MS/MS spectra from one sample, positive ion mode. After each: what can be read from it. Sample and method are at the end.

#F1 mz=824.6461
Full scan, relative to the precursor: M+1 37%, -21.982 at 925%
# +++ (30-100%)
71.0860 [C5H11+] 86.0971 [C5H12N+] 91.9485 91.9545 146.9828 [C2H5NaO4P+] 184.0747 641.6007 765.5808 [C43H83NaO7P+ (C3H9N lost)]
# ++ (5-30%)
85.1017 [C6H13+] 474.5600 516.0026 619.6125
Identity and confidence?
Likely the lipid PC O-38:1 (C46H92NO7P, [M+Na]+). This ion alone may not settle the call. RT = 989 s Energy setting: 27.5.

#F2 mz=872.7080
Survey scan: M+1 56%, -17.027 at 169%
# +++ (30-100%)
184.0741 [C5H15NO4P+]
# ++ (5-30%)
91.9493 91.9552
What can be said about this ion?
Likely formula C50H98NO8P ([M+H]+, ion C50H99NO8P+). RT = 1104 s Energy setting: 27.5.

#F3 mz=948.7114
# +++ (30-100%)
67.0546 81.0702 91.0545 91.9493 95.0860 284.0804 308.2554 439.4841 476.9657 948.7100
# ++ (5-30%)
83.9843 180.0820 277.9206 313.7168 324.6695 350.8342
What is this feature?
Fragments with one fitting formula: 95.0860 C7H11+, 91.0545 C7H7+, 81.0702 C6H9+, 67.0546 C5H7+. Possible markers: 91.0545 (benzyl or tropylium). No confident formula. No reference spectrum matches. RT = 1159 s Energy setting: 27.5.

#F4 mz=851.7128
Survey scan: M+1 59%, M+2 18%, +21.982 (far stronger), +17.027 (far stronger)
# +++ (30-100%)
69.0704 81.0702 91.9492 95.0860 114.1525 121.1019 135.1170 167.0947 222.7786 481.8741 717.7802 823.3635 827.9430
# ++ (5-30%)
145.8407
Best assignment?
Tentative composition C55H95O6+. A better scan would help confirm this. Much of the strong signal is not assigned to this ion. RT = 1159 s Energy setting: 27.5.

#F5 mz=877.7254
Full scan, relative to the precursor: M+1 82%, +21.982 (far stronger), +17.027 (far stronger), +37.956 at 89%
# +++ (30-100%)
67.0546 [C5H7+] 81.0702 [C6H9+] 91.9476 91.9539 95.0857 [C7H11+] 107.0862 [C8H11+] 109.1015 [C8H13+] 147.1173 [C11H15+] 261.2220 [C18H29O+] 337.2763 [C21H37O3+] 597.4865 [C39H65O4+] 877.7272 [C57H97O6+ (precursor)]
# ++ (5-30%)
69.0704 [C5H9+] 93.0705 [C7H9+] 105.0707 [C8H9+] 107.0528 119.0850 [C9H11+] 135.1174 [C10H15+] 149.1327 [C11H17+] 161.1337 [C12H17+] 175.1493 [C13H19+] 187.1475 [C14H19+] 259.2064 [C18H27O+] 342.7000 548.1697
What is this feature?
Tentative composition C57H97O6+. RT = 1167 s Energy setting: 27.5.

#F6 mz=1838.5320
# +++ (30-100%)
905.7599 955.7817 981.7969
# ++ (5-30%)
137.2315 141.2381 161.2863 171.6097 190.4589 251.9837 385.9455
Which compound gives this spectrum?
Tentative composition C120H205O12+. This ion alone may not settle the call. Much of the strong signal is not assigned to this ion. RT = 1246 s Energy setting: 27.5.

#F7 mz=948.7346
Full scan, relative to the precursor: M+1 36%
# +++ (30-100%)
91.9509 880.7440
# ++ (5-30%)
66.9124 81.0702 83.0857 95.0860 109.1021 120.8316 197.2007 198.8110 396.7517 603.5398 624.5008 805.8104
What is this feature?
Fragments with one fitting formula: 109.1021 C8H13+, 95.0860 C7H11+, 83.0857 C6H11+, 81.0702 C6H9+. No confident formula. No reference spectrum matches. RT = 1254 s Energy setting: 27.5.

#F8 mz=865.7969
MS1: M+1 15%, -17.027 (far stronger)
# +++ (30-100%)
67.0546 [C5H7+] 69.0701 [C5H9+] 71.0858 [C5H11+] 81.0701 [C6H9+] 83.0858 [C6H11+] 91.9531 95.0857 [C7H11+] 96.0893 97.1016 [C7H13+] 109.1016 [C8H13+] 121.1020 [C9H13+] 123.1175 [C9H15+] 564.5026 [C35H66NO4+] 565.5120 566.5138 [C35H68NO4+] 578.5231 579.5269 580.5238 591.5264 [C37H69NO4+•] 592.5303 [C37H70NO4+]
# ++ (5-30%)
82.0734 84.0894 85.1016 [C6H13+] 93.0700 [C7H9+] 98.1050 110.1050 123.1085 135.1172 [C10H15+] 137.1335 [C10H17+] 149.1337 [C11H17+] 265.2528 [C18H33O+] 266.2570 577.5139 [C32H69N2O6+] 590.5228 605.5429 [C38H71NO4+•] 606.5425
What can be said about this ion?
Ion formula C53H105N2O6+; adduct and structure open. This ion alone may not settle the call. RT = 1256 s Energy setting: 27.5.

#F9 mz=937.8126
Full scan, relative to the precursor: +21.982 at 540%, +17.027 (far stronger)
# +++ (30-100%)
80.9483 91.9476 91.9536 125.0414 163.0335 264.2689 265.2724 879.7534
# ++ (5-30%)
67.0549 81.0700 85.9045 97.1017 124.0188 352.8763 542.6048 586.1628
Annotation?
Fragments with one fitting formula: 97.1017 C7H13+, 81.0700 C6H9+, 67.0549 C5H7+. No confident formula. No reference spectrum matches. RT = 1259 s Energy setting: 27.5.

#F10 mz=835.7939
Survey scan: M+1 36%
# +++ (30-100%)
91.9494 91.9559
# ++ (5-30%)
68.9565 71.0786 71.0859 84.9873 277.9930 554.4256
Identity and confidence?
Tentative composition C53H104NO5+. The selected precursor is its M+1 isotope peak. RT = 1286 s Energy setting: 27.5.

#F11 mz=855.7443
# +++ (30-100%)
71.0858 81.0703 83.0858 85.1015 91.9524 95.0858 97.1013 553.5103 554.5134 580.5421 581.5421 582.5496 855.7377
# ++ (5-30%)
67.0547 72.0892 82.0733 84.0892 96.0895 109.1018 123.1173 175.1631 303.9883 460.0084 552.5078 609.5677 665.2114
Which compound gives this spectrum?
Fragments with one fitting formula: 123.1173 C9H15+, 109.1018 C8H13+, 97.1013 C7H13+, 95.0858 C7H11+, 85.1015 C6H13+, 83.0858 C6H11+, 81.0703 C6H9+, 71.0858 C5H11+, 67.0547 C5H7+. No confident formula. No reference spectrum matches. The spectrum may be mixed. RT = 1287 s Energy setting: 27.5.

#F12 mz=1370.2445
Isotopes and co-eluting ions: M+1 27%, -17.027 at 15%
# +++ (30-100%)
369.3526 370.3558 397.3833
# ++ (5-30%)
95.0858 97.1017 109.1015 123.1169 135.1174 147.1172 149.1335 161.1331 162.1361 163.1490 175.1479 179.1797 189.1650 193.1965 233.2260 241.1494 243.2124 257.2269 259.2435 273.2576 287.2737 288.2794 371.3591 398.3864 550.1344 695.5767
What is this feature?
Fragments with one fitting formula: 163.1490 C12H19+, 161.1331 C12H17+, 149.1335 C11H17+, 147.1172 C11H15+, 135.1174 C10H15+, 123.1169 C9H15+, 109.1015 C8H13+, 97.1017 C7H13+, 95.0858 C7H11+. No confident formula. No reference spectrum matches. RT = 1301 s Energy setting: 27.5.

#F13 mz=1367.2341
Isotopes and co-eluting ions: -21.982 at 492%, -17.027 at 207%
# +++ (30-100%)
147.1175 [C11H15+] 369.3531 [C27H45+]
# ++ (5-30%)
161.1329 [C12H17+] 220.1943 344.3799 400.7157 423.1583 [C28H23O4+] 451.2701 [C28H37NO4+•] 1069.8469
Best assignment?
Likely the lipid CE 20:3 (C47H78O2, [2M+NH4]+). This ion alone may not settle the call. RT = 1306 s Energy setting: 27.5.

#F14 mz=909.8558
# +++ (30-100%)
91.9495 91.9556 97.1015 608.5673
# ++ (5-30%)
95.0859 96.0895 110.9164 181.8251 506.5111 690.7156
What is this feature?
Tentative composition C56H113N2O6+. This ion alone may not settle the call. Much of the strong signal is not assigned to this ion. RT = 1309 s Energy setting: 27.5.

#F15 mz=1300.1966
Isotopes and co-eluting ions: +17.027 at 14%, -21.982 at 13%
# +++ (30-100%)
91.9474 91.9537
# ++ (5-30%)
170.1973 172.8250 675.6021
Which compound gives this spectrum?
Tentative composition C88H156NaO4+. This ion alone may not settle the call. Much of the strong signal is not assigned to this ion. RT = 1341 s Energy setting: 27.5.

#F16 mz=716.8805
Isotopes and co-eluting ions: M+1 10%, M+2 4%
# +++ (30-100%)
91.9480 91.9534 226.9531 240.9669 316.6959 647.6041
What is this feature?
Reads as salt cluster ion (C11H12O20Na11+). RT = 1677 s Energy setting: 27.5.

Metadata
Instrument: Thermo Q Exactive Orbitrap
This injection: run type: pooled QC; chromatography: Reversed phase; Thermo Acclaim C30 (150 x 2.1mm,3um); material: Blood (plasma)
Project: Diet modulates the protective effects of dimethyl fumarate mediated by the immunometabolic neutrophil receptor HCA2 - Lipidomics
